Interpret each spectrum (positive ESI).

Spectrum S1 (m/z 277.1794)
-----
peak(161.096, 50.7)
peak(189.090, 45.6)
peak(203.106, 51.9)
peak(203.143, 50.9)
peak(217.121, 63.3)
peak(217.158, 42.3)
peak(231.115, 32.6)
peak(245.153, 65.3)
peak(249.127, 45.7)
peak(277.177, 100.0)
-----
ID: The ion is C17H25O3+. Retention 950 s.

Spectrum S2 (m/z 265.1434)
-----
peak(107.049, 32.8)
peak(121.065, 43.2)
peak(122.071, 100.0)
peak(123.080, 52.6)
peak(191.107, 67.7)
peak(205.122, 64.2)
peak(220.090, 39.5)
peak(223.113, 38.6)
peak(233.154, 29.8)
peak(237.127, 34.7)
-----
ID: The ion is C15H21O4+. Retention 958 s.
Peak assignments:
107.049 = C7H7O+ (C8H14O3 lost)
121.065 = C8H9O+ (C7H12O3 lost)
123.080 = C8H11O+ (C7H10O3 lost)
191.107 = C12H15O2+ (C3H6O2 lost)
205.122 = C13H17O2+ (C2H4O2 lost)

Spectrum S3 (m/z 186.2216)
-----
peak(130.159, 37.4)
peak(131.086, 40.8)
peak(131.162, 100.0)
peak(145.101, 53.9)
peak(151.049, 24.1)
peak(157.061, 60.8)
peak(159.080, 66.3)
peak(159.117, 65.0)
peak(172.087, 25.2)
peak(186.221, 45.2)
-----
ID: The ion is C12H28N+. This scan alone may not settle the call. Some main peaks are unassigned, so the spectrum may be mixed. Retention 1045 s.

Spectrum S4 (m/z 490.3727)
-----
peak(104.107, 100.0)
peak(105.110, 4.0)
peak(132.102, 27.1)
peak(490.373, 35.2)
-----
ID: Likely LDGCC 16:0, CCCCCCCCCCCCCCCC(=O)OCC(O)COC(OCC[N+](C)(C)C)C(=O)[O-] or a close isomer (C26H51NO7, [M+H]+). Retention 1065 s.
Candidates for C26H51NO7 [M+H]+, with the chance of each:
LDGCC 16:0, CCCCCCCCCCCCCCCC(=O)OCC(O)COC(OCC[N+](C)(C)C)C(=O)[O-]: 84%
other: 16%
Peak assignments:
104.107 = C5H14NO+
132.102 = C6H14NO2+
490.373 = C26H52NO7+ precursor

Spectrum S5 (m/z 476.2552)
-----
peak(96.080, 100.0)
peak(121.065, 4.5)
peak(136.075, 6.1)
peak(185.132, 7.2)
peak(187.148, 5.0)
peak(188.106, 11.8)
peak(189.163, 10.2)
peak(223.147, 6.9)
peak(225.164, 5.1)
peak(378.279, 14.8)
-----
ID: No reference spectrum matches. Ranked ion formulas (unconfirmed): C26H39NO5P+ (score 0.26, explains 93%). Precursor loses H3PO4 to 378.279. Small ions: 136.075 C8H10NO+, 96.080 C6H10N+. Retention 962 s.

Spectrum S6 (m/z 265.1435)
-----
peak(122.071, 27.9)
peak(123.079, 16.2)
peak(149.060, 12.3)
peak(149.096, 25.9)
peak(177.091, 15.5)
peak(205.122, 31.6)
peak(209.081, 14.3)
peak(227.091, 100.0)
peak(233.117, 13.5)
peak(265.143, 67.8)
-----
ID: Tentative composition C15H21O4+. Retention 975 s.
Peak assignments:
123.079 = C8H11O+ (C7H10O3 lost)
149.060 = C9H9O2+ (C6H12O2 lost)
149.096 = C10H13O+ (C5H8O3 lost)
177.091 = C11H13O2+ (C4H8O2 lost)
205.122 = C13H17O2+ (C2H4O2 lost)
209.081 = C11H13O4+ (C4H8 lost)
233.117 = C14H17O3+ (CH4O lost)
265.143 = C15H21O4+ precursor

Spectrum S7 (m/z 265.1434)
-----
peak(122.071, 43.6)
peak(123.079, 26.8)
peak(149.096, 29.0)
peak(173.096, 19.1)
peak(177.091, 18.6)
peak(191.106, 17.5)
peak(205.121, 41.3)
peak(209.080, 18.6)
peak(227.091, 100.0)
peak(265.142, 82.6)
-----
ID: Tentative composition C15H21O4+. Retention 973 s.

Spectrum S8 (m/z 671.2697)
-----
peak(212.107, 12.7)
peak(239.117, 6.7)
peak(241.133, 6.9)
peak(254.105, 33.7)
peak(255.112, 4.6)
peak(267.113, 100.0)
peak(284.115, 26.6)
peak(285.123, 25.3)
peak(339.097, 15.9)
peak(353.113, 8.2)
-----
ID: Tentative composition C36H39N4O9+. Retention 992 s.
Peak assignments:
212.107 = C14H14NO+
239.117 = C15H15N2O+
241.133 = C15H17N2O+
254.105 = C15H14N2O2+•
255.112 = C15H15N2O2+
267.113 = C16H15N2O2+
284.115 = C16H16N2O3+•
285.123 = C16H17N2O3+
339.097 = C18H15N2O5+
353.113 = C19H17N2O5+

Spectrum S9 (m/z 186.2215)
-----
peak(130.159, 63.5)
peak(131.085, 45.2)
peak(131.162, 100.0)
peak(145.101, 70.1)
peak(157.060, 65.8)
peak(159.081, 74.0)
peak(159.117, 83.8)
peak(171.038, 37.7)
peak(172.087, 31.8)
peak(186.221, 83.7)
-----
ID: The ion is C12H28N+. This scan alone may not settle the call. Some main peaks are unassigned, so the spectrum may be mixed. Retention 1046 s.

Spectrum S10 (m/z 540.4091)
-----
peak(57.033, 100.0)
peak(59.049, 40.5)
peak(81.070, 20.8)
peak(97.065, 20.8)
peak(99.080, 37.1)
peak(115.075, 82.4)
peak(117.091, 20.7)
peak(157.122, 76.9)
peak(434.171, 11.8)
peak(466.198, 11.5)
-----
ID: Ion C27H58NO9+, likely [M+NH4]+ of C27H54O9; structure open. Likely class: Organooxygen compounds. Retention 1063 s.
Candidates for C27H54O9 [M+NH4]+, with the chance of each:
C=CCOCC(C)OCC(C)OCC(C)OCC(C)OCC(C)OCC(C)OCC(C)OCC(C)O (in silico): 19%
C=CCOC(C)COC(C)COC(C)COC(C)COC(C)COC(C)COC(C)COC(C)CO (in silico): 3%
other: 78%
Peak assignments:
57.033 = C3H5O+
59.049 = C3H7O+
81.070 = C6H9+
97.065 = C6H9O+
99.080 = C6H11O+
115.075 = C6H11O2+
117.091 = C6H13O2+
157.122 = C9H17O2+

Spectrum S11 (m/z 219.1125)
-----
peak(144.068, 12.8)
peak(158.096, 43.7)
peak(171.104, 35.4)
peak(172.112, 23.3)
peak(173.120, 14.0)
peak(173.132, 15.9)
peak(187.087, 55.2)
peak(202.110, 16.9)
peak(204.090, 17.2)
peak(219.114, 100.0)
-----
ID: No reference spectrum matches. Ranked ion formulas (unconfirmed): C12H15N2O2+ (score 0.81, explains 82%). The first would be C12H14N2O2 as [M+H]+. Assuming C12H15N2O2+: peaks explained: 187.087 C11H11N2O+, 158.096 C11H12N+. Precursor loses CH4O to 187.087. Retention 1009 s.

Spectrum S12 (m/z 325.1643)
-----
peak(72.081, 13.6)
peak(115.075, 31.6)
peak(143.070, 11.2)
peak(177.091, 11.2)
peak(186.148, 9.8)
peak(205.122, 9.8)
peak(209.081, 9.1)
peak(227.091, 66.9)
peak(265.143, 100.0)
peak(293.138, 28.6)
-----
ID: Ion C17H25O6+, likely [M+H]+ of C17H24O6; structure open. Retention 980 s.
Peak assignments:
115.075 = C6H11O2+
143.070 = C7H11O3+ (C10H14O3 lost)
177.091 = C11H13O2+ (C6H12O4 lost)
205.122 = C13H17O2+ (C4H8O4 lost)
209.081 = C11H13O4+ (C6H12O2 lost)
227.091 = C11H15O5+ (C6H10O lost)
265.143 = C15H21O4+ (C2H4O2 lost)
293.138 = C16H21O5+ (CH4O lost)

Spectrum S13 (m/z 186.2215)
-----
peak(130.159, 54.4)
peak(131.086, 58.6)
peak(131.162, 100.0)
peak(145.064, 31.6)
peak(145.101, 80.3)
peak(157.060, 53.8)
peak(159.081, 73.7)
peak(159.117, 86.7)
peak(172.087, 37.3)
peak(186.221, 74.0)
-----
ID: The ion is C12H28N+. Some main peaks are unassigned, so the spectrum may be mixed. Retention 1025 s.

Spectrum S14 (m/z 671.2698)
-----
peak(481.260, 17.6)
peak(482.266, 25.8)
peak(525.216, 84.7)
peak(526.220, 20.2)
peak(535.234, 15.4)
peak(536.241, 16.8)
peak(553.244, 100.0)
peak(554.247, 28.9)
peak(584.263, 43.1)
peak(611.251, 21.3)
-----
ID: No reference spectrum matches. Ranked ion formulas (unconfirmed): C36H39N4O9+ (score 0.15, explains 97%). Retention 1068 s.

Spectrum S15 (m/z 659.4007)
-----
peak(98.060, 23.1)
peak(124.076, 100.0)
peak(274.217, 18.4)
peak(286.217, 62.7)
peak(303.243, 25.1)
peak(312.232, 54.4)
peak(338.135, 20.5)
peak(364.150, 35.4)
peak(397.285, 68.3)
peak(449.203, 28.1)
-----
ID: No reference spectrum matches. Ranked ion formulas (unconfirmed): C35H55N4O8+ (score 0.16, explains 93%). Small ions: 124.076 C7H10NO+, 98.060 C5H8NO+. Retention 1037 s.

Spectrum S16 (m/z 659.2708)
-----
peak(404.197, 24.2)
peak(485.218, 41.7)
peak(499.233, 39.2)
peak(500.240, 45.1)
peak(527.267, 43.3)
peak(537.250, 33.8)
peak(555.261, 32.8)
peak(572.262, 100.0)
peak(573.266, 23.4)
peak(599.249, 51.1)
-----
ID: Ion C35H39N4O9+, likely [M+H]+ of C35H38N4O9; structure open. Retention 993 s.
Peak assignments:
404.197 = C24H26N3O3+
485.218 = C28H29N4O4+ (C7H10O5 lost)
527.267 = C33H37NO5+•
537.250 = C32H33N4O4+ (C3H6O5 lost)
599.249 = C33H35N4O7+ (C2H4O2 lost)

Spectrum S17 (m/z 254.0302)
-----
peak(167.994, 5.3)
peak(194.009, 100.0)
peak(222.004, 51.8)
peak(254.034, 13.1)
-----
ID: Tentatively methyl 2-(1,3-benzothiazol-2-ylsulfanyl)propanoate, COC(=O)C(C)Sc1nc2ccccc2s1 (C11H11NO2S2, [M+H]+). Likely class: Benzothiazoles. Retention 985 s.
Candidates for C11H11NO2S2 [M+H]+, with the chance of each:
methyl 2-(1,3-benzothiazol-2-ylsulfanyl)propanoate, COC(=O)C(C)Sc1nc2ccccc2s1: 50%
other: 50%
Peak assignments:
167.994 = C7H6NS2+ (C4H6O2 lost)
194.009 = C9H8NS2+ (C2H4O2 lost)
222.004 = C10H8NOS2+ (CH4O lost)

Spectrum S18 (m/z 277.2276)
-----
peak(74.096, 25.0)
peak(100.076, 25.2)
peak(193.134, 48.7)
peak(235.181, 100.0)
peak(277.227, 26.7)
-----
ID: Tentatively 3-[2,6-di(propan-2-yl)phenyl]-1,1-diethylurea, CCN(CC)C(=O)Nc1c(C(C)C)cccc1C(C)C (C17H28N2O, [M+H]+). Likely class: Benzene and substituted derivatives. Retention 1019 s.
Candidates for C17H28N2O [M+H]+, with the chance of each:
3-[2,6-di(propan-2-yl)phenyl]-1,1-diethylurea, CCN(CC)C(=O)Nc1c(C(C)C)cccc1C(C)C: 66%
other: 34%
Peak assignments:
74.096 = C4H12N+
100.076 = C5H10NO+ (C12H19N lost)
193.134 = C11H17N2O+ (C6H12 lost)
235.181 = C14H23N2O+ (C3H6 lost)
277.227 = C17H29N2O+ precursor

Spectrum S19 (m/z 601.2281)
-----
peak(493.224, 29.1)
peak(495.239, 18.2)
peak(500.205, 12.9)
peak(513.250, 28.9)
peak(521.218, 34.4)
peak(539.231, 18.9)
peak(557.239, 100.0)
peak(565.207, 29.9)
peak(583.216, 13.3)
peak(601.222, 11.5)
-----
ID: Ion C32H33N4O8+, likely [M+H]+ of C32H32N4O8; structure open. Retention 971 s.
Peak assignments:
495.239 = C30H31N4O3+ (C2H2O5 lost)
513.250 = C30H33N4O4+ (C2O4 lost)
557.239 = C31H33N4O6+ (CO2 lost)
565.207 = C32H29N4O6+ (2 H2O lost)
601.222 = C32H33N4O8+ precursor

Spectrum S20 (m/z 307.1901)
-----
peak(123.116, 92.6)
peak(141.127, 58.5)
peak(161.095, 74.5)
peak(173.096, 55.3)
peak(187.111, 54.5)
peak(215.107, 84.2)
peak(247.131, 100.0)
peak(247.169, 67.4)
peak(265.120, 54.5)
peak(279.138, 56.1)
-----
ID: The ion is C18H27O4+. Retention 1047 s.
Candidates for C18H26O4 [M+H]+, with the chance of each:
CCC1=C(C)C(O)(C=CC(C)=CC(=O)OC)C(C)(C)CC1=O: 6%
COC1=C(OC)C(=O)C(C(C)(C)C=C(C)C(C)C)=C(C)C1=O: 4%
other: 90%
Peak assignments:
123.116 = C9H15+ (C9H12O4 lost)
141.127 = C9H17O+ (C9H10O3 lost)
161.095 = C11H13O+ (C7H14O3 lost)
173.096 = C12H13O+ (C6H14O3 lost)
187.111 = C13H15O+ (C5H12O3 lost)
247.169 = C16H23O2+ (C2H4O2 lost)

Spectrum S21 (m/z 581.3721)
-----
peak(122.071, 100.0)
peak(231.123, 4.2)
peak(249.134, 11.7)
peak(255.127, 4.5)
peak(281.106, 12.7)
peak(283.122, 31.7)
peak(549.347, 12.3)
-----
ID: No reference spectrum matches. Ranked ion formulas (unconfirmed): C30H53N4O5S+ (score 0.21, explains 96%). Precursor loses CH4O to 549.347. Small ions: 122.071 C6H8N3+. Retention 945 s.

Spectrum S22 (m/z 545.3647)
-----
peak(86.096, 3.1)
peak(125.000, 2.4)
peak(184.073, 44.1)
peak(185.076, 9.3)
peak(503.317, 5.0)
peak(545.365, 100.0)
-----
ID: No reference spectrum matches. No formula scored well. Precursor loses C3H6 to 503.317. Small ions: 86.096 C5H12N+. Retention 1063 s.

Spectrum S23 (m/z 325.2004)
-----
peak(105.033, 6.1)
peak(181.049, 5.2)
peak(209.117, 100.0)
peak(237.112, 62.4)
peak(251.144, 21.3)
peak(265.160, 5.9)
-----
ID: Ion C18H29O5+, likely [M+H]+ of C18H28O5; structure open. Retention 1071 s.
Peak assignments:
105.033 = C7H5O+
181.049 = C9H9O4+ (C9H20O lost)
209.117 = C12H17O3+ (C6H12O2 lost)
237.112 = C13H17O4+ (C5H12O lost)

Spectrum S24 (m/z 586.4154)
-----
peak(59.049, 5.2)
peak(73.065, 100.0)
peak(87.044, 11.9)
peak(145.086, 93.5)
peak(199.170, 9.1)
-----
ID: Ion C28H60NO11+, likely [M+NH4]+ of C28H56O11; structure open. Retention 1016 s.
Peak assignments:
59.049 = C3H7O+
73.065 = C4H9O+
87.044 = C4H7O2+
145.086 = C7H13O3+
199.170 = C12H23O2+

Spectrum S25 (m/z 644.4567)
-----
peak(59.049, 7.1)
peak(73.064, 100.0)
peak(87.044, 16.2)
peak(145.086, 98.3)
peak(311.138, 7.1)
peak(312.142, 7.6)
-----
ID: Ion C31H66NO12+, likely [M+NH4]+ of C31H62O12; structure open. Retention 1067 s.
Peak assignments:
59.049 = C3H7O+
73.064 = C4H9O+
87.044 = C4H7O2+
145.086 = C7H13O3+

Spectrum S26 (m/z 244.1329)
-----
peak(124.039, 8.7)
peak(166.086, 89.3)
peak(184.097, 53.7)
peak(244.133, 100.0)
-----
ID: Ion C15H18NO2+, likely [M+H]+ of C15H17NO2; structure open. Retention 965 s.
Peak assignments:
124.039 = C6H6NO2+ (C9H12 lost)
166.086 = C9H12NO2+ (C6H6 lost)
244.133 = C15H18NO2+ precursor

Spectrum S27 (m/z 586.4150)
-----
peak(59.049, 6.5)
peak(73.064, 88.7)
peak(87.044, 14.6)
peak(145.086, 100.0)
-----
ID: Ion C28H60NO11+, likely [M+NH4]+ of C28H56O11; structure open. Retention 1006 s.
Peak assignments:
59.049 = C3H7O+
73.064 = C4H9O+
87.044 = C4H7O2+
145.086 = C7H13O3+

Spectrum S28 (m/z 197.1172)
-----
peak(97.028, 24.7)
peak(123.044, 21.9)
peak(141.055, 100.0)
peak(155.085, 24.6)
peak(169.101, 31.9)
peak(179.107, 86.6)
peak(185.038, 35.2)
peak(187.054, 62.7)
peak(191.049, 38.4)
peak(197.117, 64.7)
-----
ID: Likely Loliolide, CC1(C)CC(O)CC2(C)OC(=O)C=C12 or a close isomer (C11H16O3, [M+H]+). This scan alone may not settle the call. Retention 1031 s.
Candidates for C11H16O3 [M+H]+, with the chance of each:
Loliolide, CC1(C)CC(O)CC2(C)OC(=O)C=C12: 44%
CC1(C)CC(O)CC2(C)OC1=CC2=O: 3%
other: 53%
Peak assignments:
97.028 = C5H5O2+ (C6H12O lost)
123.044 = C7H7O2+ (C4H10O lost)
141.055 = C7H9O3+ (C4H8 lost)
179.107 = C11H15O2+ (H2O lost)
197.117 = C11H17O3+ precursor

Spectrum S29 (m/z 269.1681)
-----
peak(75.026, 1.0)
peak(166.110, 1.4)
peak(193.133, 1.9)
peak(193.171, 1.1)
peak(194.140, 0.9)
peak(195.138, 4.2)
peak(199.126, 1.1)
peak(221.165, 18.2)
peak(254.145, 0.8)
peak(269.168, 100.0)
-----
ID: Tentative composition C14H25N2OS+. Retention 1003 s.
Peak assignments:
75.026 = C3H7S+ (C11H18N2O lost)
193.133 = C11H17N2O+ (C3H8S lost)
199.126 = C10H19N2S+ (C4H6O lost)
221.165 = C13H21N2O+ (CH4S lost)
269.168 = C14H25N2OS+ precursor

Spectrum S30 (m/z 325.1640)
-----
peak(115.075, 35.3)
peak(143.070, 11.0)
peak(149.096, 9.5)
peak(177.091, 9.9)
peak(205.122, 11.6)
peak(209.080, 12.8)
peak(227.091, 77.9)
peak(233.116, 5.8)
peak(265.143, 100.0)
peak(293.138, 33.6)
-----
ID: Ion C17H25O6+, likely [M+H]+ of C17H24O6; structure open. Retention 971 s.
Peak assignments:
115.075 = C6H11O2+
143.070 = C7H11O3+ (C10H14O3 lost)
149.096 = C10H13O+ (C7H12O5 lost)
177.091 = C11H13O2+ (C6H12O4 lost)
205.122 = C13H17O2+ (C4H8O4 lost)
209.080 = C11H13O4+ (C6H12O2 lost)
227.091 = C11H15O5+ (C6H10O lost)
233.116 = C14H17O3+ (C3H8O3 lost)
265.143 = C15H21O4+ (C2H4O2 lost)
293.138 = C16H21O5+ (CH4O lost)

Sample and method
Source given for the study: environmental samples
Acquired on: Q Exactive
Preparation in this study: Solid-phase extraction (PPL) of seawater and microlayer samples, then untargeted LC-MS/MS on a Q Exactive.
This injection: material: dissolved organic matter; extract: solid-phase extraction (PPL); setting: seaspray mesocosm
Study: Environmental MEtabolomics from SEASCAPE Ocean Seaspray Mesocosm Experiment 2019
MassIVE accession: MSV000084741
